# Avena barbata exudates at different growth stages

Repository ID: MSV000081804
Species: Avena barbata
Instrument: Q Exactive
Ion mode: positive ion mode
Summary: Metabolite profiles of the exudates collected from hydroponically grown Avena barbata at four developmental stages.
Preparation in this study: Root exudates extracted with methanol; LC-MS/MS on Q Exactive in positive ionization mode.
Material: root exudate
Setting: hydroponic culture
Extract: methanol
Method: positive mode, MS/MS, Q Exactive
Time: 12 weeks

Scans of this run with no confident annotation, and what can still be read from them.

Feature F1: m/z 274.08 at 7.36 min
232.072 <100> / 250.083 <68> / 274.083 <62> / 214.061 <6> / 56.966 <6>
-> No annotation.

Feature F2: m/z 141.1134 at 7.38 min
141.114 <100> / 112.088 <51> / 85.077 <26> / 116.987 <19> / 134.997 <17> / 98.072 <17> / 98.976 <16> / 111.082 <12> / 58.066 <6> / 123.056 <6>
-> Low-mass fragments fit 112.088 C5H10N3+, 85.077 C4H9N2+.

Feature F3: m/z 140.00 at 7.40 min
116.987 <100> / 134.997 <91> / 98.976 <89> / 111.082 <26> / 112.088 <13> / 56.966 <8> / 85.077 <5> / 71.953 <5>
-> Likely inorganic or metal-containing ion. Confidence 0.80.

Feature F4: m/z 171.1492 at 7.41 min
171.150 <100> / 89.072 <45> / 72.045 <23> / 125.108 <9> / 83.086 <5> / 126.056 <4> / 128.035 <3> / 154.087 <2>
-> Low-mass fragments fit 125.108 C7H13N2+, 89.072 C3H9N2O+, 83.086 C6H11+.

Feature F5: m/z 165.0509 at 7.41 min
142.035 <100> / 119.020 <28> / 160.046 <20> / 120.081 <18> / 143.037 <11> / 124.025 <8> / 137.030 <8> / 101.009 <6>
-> Probably not a sample metabolite as such: magnesium adduct ion, MgC6H9N2O2+. This scan alone may not settle the call. Confidence 0.92.

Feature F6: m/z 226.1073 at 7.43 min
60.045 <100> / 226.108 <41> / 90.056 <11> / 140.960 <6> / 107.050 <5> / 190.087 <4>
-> Low-mass fragments fit 107.050 C7H7O+, 90.056 C3H8NO2+.

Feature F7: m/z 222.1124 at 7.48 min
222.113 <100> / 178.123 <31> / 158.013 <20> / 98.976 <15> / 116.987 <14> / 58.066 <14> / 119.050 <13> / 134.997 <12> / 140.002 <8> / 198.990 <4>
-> No annotation.

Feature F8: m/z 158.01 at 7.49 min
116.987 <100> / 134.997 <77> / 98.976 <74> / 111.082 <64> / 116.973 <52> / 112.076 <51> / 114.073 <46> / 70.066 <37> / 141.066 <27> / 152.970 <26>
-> Likely inorganic or metal-containing ion. This scan alone may not settle the call. Confidence 0.78.
